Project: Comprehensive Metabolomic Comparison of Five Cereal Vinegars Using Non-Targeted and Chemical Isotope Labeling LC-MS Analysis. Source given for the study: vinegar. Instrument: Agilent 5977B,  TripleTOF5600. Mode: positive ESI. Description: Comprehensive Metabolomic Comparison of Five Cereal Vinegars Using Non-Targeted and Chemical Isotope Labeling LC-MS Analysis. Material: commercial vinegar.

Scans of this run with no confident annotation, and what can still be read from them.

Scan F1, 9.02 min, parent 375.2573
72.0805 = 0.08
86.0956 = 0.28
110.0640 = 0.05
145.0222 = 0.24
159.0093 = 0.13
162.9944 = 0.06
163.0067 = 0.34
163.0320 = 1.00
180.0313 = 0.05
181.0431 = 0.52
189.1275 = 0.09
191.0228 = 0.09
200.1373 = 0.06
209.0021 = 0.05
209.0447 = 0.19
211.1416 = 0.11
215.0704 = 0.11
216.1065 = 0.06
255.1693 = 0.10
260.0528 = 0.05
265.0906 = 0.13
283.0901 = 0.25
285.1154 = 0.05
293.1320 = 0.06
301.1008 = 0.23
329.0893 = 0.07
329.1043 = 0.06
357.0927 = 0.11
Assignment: Fragments with one fitting formula: 86.0956 C5H12N+, 72.0805 C4H10N+.

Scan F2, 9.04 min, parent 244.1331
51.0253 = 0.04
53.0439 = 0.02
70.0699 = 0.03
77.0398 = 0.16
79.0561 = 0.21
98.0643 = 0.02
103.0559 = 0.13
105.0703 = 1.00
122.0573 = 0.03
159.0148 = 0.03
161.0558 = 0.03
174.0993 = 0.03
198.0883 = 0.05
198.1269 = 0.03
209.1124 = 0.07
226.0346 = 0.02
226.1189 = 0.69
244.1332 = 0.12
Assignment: Fragments with one fitting formula: 105.0703 C8H9+, 77.0398 C6H5+.

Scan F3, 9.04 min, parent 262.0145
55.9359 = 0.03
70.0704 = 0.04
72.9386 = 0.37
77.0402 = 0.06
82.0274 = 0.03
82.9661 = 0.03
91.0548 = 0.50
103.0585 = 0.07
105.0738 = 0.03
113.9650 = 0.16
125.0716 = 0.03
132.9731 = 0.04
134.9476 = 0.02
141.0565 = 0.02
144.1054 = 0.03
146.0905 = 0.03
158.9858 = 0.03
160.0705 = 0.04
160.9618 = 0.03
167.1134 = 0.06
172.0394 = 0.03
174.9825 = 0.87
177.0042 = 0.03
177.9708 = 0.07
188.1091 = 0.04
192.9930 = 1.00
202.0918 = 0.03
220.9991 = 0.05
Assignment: Reads as metal adduct ion. (p = 0.57)

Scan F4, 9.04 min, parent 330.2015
55.0564 = 0.07
55.0640 = 0.05
69.0684 = 0.05
70.0703 = 0.06
72.0832 = 0.58
86.0971 = 1.00 <C5H12N+>
91.0563 = 0.06
114.0825 = 0.08
114.0948 = 0.19
116.0602 = 0.10
148.0810 = 0.06
162.0999 = 0.05
163.0388 = 0.05 <C9H7O3+>
171.1480 = 0.10
183.0854 = 0.05
184.0950 = 0.08
185.0719 = 0.10
189.1244 = 0.53 <C8H17N2O3+>
195.0925 = 0.05
200.0995 = 0.09
214.0996 = 0.06
227.1740 = 0.05
244.0852 = 0.06
244.1048 = 0.04
266.0867 = 0.13
282.1260 = 0.19
283.9981 = 0.12
312.1077 = 0.08
Assignment: Tentative composition C15H28N3O5+. (p = 0.80)

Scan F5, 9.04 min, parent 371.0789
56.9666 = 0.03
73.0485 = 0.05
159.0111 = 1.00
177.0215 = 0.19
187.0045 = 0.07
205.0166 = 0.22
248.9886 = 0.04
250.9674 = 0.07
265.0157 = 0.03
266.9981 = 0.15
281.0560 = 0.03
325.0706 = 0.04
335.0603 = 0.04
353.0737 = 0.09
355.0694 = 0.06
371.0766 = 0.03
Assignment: Likely iron adduct ion: FeC18H21NO4+. (p = 0.54)

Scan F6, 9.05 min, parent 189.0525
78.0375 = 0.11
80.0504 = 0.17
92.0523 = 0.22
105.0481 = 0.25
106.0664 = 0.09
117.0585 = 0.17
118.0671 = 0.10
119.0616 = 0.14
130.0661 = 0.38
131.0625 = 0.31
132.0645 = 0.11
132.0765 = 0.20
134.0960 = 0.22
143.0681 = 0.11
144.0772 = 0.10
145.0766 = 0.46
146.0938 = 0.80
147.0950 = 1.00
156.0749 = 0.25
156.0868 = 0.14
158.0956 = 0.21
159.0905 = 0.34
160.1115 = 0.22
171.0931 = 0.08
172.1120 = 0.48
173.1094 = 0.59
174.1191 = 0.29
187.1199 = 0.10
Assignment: No confident match or formula.

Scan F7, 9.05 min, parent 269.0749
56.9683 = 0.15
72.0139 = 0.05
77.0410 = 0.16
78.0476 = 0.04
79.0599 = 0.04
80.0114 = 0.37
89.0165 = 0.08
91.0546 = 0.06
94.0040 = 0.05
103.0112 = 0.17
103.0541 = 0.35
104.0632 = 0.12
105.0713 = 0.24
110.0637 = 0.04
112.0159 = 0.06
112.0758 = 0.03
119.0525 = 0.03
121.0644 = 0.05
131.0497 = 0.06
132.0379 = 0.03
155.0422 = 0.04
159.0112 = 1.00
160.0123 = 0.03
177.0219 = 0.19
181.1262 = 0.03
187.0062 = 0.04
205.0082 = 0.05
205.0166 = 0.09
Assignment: Fragments with one fitting formula: 103.0541 C8H7+, 91.0546 C7H7+.

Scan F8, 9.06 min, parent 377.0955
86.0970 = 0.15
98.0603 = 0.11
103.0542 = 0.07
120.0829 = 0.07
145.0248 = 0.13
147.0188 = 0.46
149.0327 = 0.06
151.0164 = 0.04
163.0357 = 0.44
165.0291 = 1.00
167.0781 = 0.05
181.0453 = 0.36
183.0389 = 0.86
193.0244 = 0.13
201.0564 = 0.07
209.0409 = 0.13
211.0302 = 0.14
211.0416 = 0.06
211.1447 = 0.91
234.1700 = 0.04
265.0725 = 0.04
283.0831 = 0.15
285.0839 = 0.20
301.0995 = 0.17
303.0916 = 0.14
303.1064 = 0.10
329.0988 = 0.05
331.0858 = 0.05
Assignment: Fragments with one fitting formula: 103.0542 C8H7+, 86.0970 C5H12N+.

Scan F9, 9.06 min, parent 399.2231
70.0670 = 0.17
84.0457 = 0.40 <C4H6NO+>
86.0965 = 0.26 <C5H12N+>
101.0727 = 0.42
116.0738 = 0.27
128.1059 = 0.43
156.1012 = 0.46
169.1044 = 0.18
173.1304 = 0.17
181.0904 = 0.28
189.0521 = 0.25 <C6H9N2O5+>
197.1327 = 0.21 <C15H17+>
215.1457 = 0.26
225.1679 = 0.21
226.1167 = 0.27
227.1048 = 0.32 <C10H15N2O4+>
227.1789 = 0.34
243.1684 = 0.25
256.1515 = 0.16 <C8H22N3O6+>
261.1930 = 0.33 <C11H25N4O3+>
271.1727 = 0.69
284.1605 = 0.32 <C13H22N3O4+>
289.1850 = 0.45
299.1643 = 0.19 <C17H21N3O2+•>
317.1727 = 1.00 <C14H25N2O6+>
345.1723 = 0.46
381.1924 = 0.29 <C18H27N3O6+•>
399.2181 = 0.26
Assignment: Tentative composition C18H31N4O6+. This spectrum alone may not be enough to confirm it. (p = 0.58)

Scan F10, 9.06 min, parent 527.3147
70.0677 = 0.44
86.0976 = 0.13 <C5H12N+>
90.0562 = 0.08 <C3H8NO2+>
129.1083 = 0.04
147.0800 = 0.07 <C10H11O+>
163.0920 = 0.05
171.1124 = 0.21 <C8H15N2O2+>
175.0341 = 0.05
183.1499 = 0.98 <C10H19N2O+>
204.0944 = 0.17 <C16H12+•>
211.1454 = 1.00 <C11H19N2O2+>
228.1319 = 0.15 <C5H18N5O5+>
268.1692 = 0.08 <C18H22NO+>
274.1053 = 0.06
296.2364 = 0.06 <C21H30N+>
297.1979 = 0.08
315.0922 = 0.06 <C11H15N4O7+>
317.1359 = 0.11 <C13H21N2O7+>
317.1813 = 0.54 <C13H25N4O5+>
324.2316 = 0.61
333.0793 = 0.04
381.2482 = 0.07
410.2697 = 0.07
412.1951 = 0.10
430.2578 = 0.07 <C20H36N3O7+>
463.1599 = 0.23
509.1917 = 0.13
509.3239 = 0.08
Assignment: Tentatively CC(C)CC(NC(=O)CNC(=O)C(CC(C)C)NC(=O)C1CCCN1)C(=O)NCC(=O)NC(C)C(=O)O or a related isomer (C24H42N6O7, [M+H]+). (p = 0.52)

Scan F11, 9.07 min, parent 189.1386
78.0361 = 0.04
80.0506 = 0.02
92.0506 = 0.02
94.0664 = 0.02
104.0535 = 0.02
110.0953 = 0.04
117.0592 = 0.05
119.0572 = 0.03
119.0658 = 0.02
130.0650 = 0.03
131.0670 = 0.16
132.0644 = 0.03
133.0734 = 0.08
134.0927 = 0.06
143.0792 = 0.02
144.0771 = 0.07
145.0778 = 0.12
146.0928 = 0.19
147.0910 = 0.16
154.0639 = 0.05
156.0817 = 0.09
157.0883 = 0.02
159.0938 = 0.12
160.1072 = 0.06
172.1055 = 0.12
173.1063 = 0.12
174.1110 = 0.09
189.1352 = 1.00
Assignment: Mass differences fit C3H9N to 130.0650. Fragments with one fitting formula: 130.0650 C9H8N+, 94.0664 C6H8N+, 92.0506 C6H6N+, 80.0506 C5H6N+.

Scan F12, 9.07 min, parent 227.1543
51.0314 = 0.02
53.0432 = 0.04
70.0663 = 0.03
71.0467 = 0.03
72.0835 = 0.04
77.0397 = 0.39 <C6H5+>
79.0544 = 0.35 <C6H7+>
81.0340 = 0.09
91.0535 = 0.03
92.0555 = 0.07
103.0555 = 0.51 <C8H7+>
105.0709 = 1.00 <C8H9+>
121.0621 = 0.26
127.0532 = 0.12
128.0490 = 0.05 <C9H6N+>
131.0472 = 0.03
154.0635 = 0.08
154.0707 = 0.04
159.0107 = 0.04
163.0255 = 0.04
181.0745 = 0.14
181.0944 = 0.05
227.1580 = 0.10
Assignment: Tentative composition C15H19N2+. Another ion of the same compound would help confirm this. (p = 0.88)

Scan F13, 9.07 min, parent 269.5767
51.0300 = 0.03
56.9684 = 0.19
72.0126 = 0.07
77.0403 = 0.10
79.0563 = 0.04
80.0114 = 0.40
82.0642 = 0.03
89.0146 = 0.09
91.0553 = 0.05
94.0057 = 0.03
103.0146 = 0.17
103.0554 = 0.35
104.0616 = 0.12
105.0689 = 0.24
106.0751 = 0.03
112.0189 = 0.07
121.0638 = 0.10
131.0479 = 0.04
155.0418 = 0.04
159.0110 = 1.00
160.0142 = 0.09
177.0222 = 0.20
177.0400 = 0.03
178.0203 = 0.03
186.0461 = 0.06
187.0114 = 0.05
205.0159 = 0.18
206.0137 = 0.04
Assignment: Unknown.

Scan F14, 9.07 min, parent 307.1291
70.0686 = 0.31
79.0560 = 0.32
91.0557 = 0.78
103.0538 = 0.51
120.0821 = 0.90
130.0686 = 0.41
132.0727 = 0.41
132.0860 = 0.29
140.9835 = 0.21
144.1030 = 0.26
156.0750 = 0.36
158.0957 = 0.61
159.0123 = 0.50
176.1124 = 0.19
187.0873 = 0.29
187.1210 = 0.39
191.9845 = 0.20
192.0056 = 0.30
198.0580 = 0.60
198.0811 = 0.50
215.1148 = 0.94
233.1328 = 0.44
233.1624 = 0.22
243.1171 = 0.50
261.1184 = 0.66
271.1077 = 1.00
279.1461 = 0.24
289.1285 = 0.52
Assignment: Tentative composition C15H19N2O5+.

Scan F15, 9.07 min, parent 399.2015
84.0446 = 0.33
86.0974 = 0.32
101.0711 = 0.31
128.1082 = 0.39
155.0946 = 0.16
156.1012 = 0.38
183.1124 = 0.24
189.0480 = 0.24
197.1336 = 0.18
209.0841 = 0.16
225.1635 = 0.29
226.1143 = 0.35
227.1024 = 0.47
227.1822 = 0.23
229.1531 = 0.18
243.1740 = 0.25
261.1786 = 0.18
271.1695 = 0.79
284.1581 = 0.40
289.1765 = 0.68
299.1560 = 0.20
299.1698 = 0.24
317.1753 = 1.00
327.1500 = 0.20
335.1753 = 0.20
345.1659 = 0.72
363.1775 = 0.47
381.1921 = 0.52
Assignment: Mass differences fit H2O to 381.1921. Fragments with one fitting formula: 128.1082 C7H14NO+, 101.0711 C4H9N2O+, 86.0974 C5H12N+, 84.0446 C4H6NO+.

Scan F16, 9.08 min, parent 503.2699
72.0822 = 0.33
74.0632 = 0.06
86.0983 = 0.62
126.0520 = 0.07
130.0861 = 0.07 <C6H12NO2+>
148.0517 = 0.06 <C7H6N3O+>
148.0672 = 0.06
159.0783 = 0.06
185.1639 = 0.33 <C10H21N2O+>
197.1331 = 0.20 <C15H17+>
222.0513 = 0.05 <C9H8N3O4+>
225.1244 = 1.00 <C11H17N2O3+>
243.1358 = 0.67 <C11H19N2O4+>
243.1583 = 0.08
261.1428 = 0.40
261.1578 = 0.16
281.0735 = 0.05 <C7H13N4O8+>
285.1685 = 0.08
303.1125 = 0.06
328.2191 = 0.15
328.2447 = 0.06
337.0972 = 0.24
337.1096 = 0.44
356.2061 = 0.09
356.2202 = 0.53 <C17H30N3O5+>
400.1757 = 0.13
468.1620 = 0.10
503.2647 = 0.40
Assignment: Tentative composition C22H39N4O9+. (p = 0.54).
Candidates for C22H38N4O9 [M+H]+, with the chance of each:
- 0.17 CC(C)CC(N)C(=O)NC(CCC(=O)O)C(=O)NC(CCC(=O)O)C(=O)NC(CC(C)C)C(=O)O
- 0.83 something else

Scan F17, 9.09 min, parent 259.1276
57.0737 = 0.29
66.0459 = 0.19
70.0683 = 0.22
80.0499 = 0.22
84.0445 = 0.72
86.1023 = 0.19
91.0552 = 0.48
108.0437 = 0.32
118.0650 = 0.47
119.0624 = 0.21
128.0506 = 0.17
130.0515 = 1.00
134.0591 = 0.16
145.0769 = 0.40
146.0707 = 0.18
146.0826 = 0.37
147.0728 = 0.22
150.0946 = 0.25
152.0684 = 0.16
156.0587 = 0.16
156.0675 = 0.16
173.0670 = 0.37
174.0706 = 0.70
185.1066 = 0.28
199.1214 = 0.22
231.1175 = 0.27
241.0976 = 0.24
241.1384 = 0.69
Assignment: Fragments with one fitting formula: 128.0506 C9H6N+, 118.0650 C8H8N+, 91.0552 C7H7+, 84.0445 C4H6NO+, 80.0499 C5H6N+.

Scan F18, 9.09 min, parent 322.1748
55.0559 = 0.06
70.0666 = 0.04
72.0822 = 0.90
77.0376 = 0.06 <C6H5+>
79.0523 = 0.03
91.0541 = 0.02
103.0525 = 0.09
120.0793 = 0.86
129.1019 = 1.00 <C6H13N2O+>
131.0482 = 0.05
132.0825 = 0.04
133.0841 = 0.03
149.0533 = 0.04
155.0862 = 0.02
157.0958 = 0.13
166.0853 = 0.42
171.0679 = 0.03
174.0880 = 0.03
177.1326 = 0.06
178.0909 = 0.02
179.0943 = 0.02
183.1495 = 0.03
211.1406 = 0.03
232.1227 = 0.04
322.1736 = 0.03 <C16H24N3O4+ precursor>
Assignment: Tentative composition C16H24N3O4+. A better scan would help confirm this. (p = 0.74).
Candidates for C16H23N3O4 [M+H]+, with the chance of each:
- 0.35 Phe-Gly-Val, CC(C)C(NC(=O)CNC(=O)C(N)Cc1ccccc1)C(=O)O
- 0.65 something else

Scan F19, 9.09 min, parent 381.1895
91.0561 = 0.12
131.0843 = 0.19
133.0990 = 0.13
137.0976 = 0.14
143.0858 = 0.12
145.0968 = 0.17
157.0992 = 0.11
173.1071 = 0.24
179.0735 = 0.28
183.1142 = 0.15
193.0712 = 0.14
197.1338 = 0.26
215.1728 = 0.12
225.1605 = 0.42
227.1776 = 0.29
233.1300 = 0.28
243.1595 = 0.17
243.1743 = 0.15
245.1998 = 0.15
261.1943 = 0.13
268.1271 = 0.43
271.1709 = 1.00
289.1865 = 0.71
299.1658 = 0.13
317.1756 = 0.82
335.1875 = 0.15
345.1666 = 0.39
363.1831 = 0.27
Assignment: Likely formula C20H28O7 ([M+H]+, ion C20H29O7+).
